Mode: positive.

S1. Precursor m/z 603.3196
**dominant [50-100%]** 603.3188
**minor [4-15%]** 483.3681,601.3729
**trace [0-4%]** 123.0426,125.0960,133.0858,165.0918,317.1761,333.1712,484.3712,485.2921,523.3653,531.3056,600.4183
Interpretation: Mass differences fit SO3 to 523.3653. Formula: undetermined. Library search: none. Retention 497 s.

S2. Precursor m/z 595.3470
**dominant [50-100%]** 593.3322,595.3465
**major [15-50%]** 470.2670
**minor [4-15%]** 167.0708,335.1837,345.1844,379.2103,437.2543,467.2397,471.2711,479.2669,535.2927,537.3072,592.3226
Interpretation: Ion formula probably C30H52NaO10+. Retention 311 s.

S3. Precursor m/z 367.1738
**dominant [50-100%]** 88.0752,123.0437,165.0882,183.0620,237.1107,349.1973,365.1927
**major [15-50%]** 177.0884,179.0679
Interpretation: Ion formula probably C17H28NaO7+. The call may need more than this one scan. Retention 659 s.
Fragment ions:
- 165.0882 C8H14NaO2+
- 177.0884 C9H14NaO2+ loss of C8H14O5
- 179.0679 C8H12NaO3+ loss of C9H16O4
- 183.0620 C7H12NaO4+ loss of C10H16O3

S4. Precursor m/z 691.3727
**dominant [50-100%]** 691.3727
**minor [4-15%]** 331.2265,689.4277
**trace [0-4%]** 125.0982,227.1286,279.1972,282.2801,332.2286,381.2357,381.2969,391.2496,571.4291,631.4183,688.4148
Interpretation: Fragments with one fitting formula: 125.0982 C8H13O+. Formula: undetermined. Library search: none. Retention 498 s.

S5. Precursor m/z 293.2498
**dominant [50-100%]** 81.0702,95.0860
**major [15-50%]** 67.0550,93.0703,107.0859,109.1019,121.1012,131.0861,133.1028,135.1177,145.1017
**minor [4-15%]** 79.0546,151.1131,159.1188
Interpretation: Tentatively the lipid FA 18:3 methyl ester (C19H32O2, [M+H]+). Retention 484 s.
Fragment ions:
- 67.0550 C5H7+
- 79.0546 C6H7+
- 81.0702 C6H9+
- 93.0703 C7H9+
- 95.0860 C7H11+ loss of C12H22O2
- 107.0859 C8H11+ loss of C11H22O2
- 109.1019 C8H13+ loss of C11H20O2
- 121.1012 C9H13+ loss of C10H20O2
- 131.0861 C10H11+ loss of C9H22O2
- 133.1028 C10H13+ loss of C9H20O2
- 135.1177 C10H15+ loss of C9H18O2
- 145.1017 C11H13+ loss of C8H20O2
- 151.1131 C10H15O+ loss of C9H18O
- 159.1188 C12H15+ loss of C7H18O2

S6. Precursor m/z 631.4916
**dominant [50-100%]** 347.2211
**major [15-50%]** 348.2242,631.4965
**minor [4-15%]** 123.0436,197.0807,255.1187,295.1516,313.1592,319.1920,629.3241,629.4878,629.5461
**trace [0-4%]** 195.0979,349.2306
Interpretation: Candidate ion formulas, none certain: C34H67N2O8+, score 0.09. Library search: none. Retention 711 s.

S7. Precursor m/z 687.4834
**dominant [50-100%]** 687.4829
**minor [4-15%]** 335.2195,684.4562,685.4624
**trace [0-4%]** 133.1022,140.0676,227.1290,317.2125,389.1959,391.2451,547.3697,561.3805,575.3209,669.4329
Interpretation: Fragments with one fitting formula: 133.1022 C10H13+. Formula: undetermined. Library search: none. Retention 539 s.

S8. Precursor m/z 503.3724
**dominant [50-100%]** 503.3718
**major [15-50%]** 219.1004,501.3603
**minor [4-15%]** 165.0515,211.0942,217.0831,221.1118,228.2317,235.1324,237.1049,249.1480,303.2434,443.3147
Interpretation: Candidate ion formulas, none certain: C26H51N2O7+, score 0.19. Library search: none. Retention 606 s.

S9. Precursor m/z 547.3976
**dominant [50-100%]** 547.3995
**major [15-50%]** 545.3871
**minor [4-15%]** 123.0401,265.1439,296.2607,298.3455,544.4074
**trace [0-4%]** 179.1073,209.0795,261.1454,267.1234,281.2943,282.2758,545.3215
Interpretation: Candidate ion formulas, none certain: C28H55N2O8+, score 0.15. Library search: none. Retention 615 s.

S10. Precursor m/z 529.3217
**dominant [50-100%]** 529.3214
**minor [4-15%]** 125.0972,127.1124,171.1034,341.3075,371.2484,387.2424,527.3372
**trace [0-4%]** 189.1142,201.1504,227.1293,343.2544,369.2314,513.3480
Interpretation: Formula: undetermined. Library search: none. Retention 453 s.

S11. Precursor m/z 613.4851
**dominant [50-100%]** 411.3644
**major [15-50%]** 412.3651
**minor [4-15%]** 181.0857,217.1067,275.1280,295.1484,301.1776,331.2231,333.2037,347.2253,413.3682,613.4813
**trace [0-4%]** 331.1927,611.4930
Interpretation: Ion formula probably C39H65O5+. Retention 685 s.
Fragment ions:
- 181.0857 C10H13O3+
- 217.1067 C10H17O5+
- 275.1280 C16H19O4+
- 301.1776 C19H25O3+
- 333.2037 C20H29O4+
- 347.2253 C21H31O4+
- 411.3644 C29H47O+
- 613.4813 C39H65O5+ (precursor)

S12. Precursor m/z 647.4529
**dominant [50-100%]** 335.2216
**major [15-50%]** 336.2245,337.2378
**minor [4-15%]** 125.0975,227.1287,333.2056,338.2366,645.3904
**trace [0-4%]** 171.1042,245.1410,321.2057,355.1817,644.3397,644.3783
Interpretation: Ion formula probably C36H64NaO8+. Retention 388 s.
Fragment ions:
- 125.0975 C8H13O+

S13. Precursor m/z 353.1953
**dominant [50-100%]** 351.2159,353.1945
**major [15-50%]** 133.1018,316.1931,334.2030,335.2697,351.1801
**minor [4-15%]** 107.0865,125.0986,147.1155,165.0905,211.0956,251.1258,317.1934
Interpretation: Fragments with one fitting formula: 107.0865 C8H11+. Formula: undetermined. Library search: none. Retention 300 s.

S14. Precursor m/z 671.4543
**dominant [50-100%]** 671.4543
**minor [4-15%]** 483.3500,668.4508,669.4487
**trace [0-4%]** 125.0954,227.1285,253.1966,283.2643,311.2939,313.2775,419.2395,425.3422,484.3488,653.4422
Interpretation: Mass differences fit H2O to 653.4422. Formula: undetermined. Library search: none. Retention 558 s.

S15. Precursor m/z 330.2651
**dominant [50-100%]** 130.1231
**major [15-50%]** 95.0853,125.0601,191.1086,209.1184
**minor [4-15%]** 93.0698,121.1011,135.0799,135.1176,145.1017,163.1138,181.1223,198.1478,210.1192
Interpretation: Ion formula probably C18H36NO4+. Retention 296 s.
Fragment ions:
- 93.0698 C7H9+
- 95.0853 C7H11+
- 121.1011 C9H13+
- 125.0601 C7H9O2+
- 130.1231 C7H16NO+
- 135.0799 C9H11O+ loss of C9H25NO3
- 135.1176 C10H15+ loss of C8H21NO4
- 145.1017 C11H13+ loss of C7H23NO4
- 163.1138 C11H15O+ loss of C7H21NO3
- 181.1223 C11H17O2+ loss of C7H19NO2
- 198.1478 C11H20NO2+ loss of C7H16O2

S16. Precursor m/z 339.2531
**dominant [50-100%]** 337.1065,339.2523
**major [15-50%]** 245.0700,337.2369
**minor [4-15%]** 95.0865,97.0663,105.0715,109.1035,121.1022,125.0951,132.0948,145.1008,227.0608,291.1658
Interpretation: Fragments with one fitting formula: 121.1022 C9H13+, 95.0865 C7H11+. Formula: undetermined. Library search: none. Retention 406 s.

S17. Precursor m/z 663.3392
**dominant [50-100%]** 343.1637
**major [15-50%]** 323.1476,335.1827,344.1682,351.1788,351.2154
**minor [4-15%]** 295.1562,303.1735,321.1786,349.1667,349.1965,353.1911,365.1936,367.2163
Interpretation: Ion C34H48N4NaO8+, likely [2M+Na]+ of C17H24N2O4; structure open. This ion alone may not settle the call. Retention 272 s.

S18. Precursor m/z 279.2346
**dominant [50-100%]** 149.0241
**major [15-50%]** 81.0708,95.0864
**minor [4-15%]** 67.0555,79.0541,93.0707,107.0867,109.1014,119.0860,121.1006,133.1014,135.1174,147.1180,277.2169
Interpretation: Fragments with one fitting formula: 107.0867 C8H11+, 93.0707 C7H9+, 81.0708 C6H9+, 67.0555 C5H7+. Formula: undetermined. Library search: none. Retention 455 s.

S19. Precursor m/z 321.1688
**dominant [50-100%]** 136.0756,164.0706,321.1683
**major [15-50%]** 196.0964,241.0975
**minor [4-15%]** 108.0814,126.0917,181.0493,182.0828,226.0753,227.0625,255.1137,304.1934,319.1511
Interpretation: Formula: undetermined. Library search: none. Retention 240 s.

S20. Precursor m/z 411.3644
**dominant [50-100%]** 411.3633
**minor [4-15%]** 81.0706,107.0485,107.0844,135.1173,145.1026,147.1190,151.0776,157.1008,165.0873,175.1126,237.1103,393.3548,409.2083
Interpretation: Ion formula probably C29H47O+. Retention 629 s.
Fragment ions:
- 81.0706 C6H9+
- 107.0485 C7H7O+
- 107.0844 C8H11+
- 135.1173 C10H15+
- 145.1026 C11H13+
- 147.1190 C11H15+
- 157.1008 C12H13+
- 175.1126 C12H15O+
- 393.3548 C29H45+ loss of H2O
- 411.3633 C29H47O+ (precursor)
Possible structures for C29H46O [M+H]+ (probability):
- 7-dehydroporiferasterol, CCC(C=CC(C)C1CCC2C3=CC=C4CC(O)CCC4(C)C3CCC21C)C(C)C (0.13)
- CCC(C=CC(C)C1CCC2C3CC(=O)C45CC4CCC5(C)C3CCC12C)C(C)C (0.07)
- CCC(C=CC(C)C1CCC2C3=CCC4=CC(O)CCC4(C)C3CCC21C)C(C)C (0.06)
- Stigmasta-3,5-dien-7-one, CCC(CCC(C)C1CCC2C3C(=O)C=C4C=CCCC4(C)C3CCC12C)C(C)C (0.05)
- not listed (0.69)

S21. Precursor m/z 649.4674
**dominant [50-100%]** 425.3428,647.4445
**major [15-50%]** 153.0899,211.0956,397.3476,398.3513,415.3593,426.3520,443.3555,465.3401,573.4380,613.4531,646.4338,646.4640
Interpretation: Formula: undetermined. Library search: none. Retention 558 s.

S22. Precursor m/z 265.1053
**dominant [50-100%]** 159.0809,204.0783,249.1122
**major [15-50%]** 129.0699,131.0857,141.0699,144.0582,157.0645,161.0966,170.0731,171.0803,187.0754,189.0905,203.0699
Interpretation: Candidate ion formulas, none certain: C12H16F3O3+, score 0.12. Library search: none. Retention 230 s.

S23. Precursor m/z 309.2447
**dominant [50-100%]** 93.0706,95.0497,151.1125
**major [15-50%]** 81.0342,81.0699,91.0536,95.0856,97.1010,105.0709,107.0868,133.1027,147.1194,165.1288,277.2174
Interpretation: Likely the lipid FA 18:3;O methyl ester (C19H32O3, [M+H]+). Retention 500 s.
Fragment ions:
- 81.0342 C5H5O+
- 81.0699 C6H9+
- 91.0536 C7H7+
- 93.0706 C7H9+
- 95.0497 C6H7O+
- 95.0856 C7H11+
- 97.1010 C7H13+
- 105.0709 C8H9+
- 107.0868 C8H11+
- 133.1027 C10H13+ loss of C9H20O3
- 151.1125 C10H15O+ loss of C9H18O2
- 165.1288 C11H17O+ loss of C8H16O2
- 277.2174 C18H29O2+ loss of CH4O

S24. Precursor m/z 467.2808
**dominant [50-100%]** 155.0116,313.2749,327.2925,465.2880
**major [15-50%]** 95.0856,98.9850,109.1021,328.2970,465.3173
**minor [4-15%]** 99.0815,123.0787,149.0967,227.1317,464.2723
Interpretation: Tentatively the lipid LPG 16:0 (C22H45O9P, [M+H-H2O]+). This ion alone may not settle the call. Retention 431 s.
Fragment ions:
- 95.0856 C7H11+
- 98.9850 H4O4P+
- 99.0815 C6H11O+
- 109.1021 C8H13+
- 149.0967 C10H13O+
- 313.2749 C19H37O3+ loss of C3H7O5P
- 327.2925 C20H39O3+ loss of C2H5O5P

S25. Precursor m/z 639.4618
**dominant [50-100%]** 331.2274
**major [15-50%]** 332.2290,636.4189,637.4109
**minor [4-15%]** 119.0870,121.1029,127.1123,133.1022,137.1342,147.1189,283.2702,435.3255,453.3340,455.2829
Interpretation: Likely the lipid FA 18:3;O methyl ester (C19H32O3, [2M+Na]+). This ion alone may not settle the call. Retention 502 s.
Fragment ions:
- 119.0870 C9H11+
- 121.1029 C9H13+
- 127.1123 C8H15O+
- 133.1022 C10H13+
- 137.1342 C10H17+
- 147.1189 C11H15+
- 435.3255 C28H44NaO2+
- 455.2829 C26H40NaO5+ loss of C12H24O

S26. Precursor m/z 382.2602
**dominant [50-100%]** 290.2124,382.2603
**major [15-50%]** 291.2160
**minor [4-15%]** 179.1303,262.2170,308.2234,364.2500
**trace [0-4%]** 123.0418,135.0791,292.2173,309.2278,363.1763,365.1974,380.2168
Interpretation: Ion C21H36NO5+, likely [M+H]+ of C21H35NO5; structure open. Retention 278 s.
Fragment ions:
- 179.1303 C8H19O4+
- 262.2170 C17H28NO+ loss of C4H8O4
- 290.2124 C18H28NO2+ loss of C3H8O3
- 308.2234 C18H30NO3+ loss of C3H6O2
- 364.2500 C21H34NO4+ loss of H2O
- 382.2603 C21H36NO5+ (precursor)

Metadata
Source: Homo sapiens
Mass spectrometer: maXis
Study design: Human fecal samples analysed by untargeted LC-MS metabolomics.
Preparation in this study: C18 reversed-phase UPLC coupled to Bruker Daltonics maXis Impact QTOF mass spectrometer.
Material: feces
Method: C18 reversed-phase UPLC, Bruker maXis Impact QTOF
Data set: ONR - Human- QTOF
Repository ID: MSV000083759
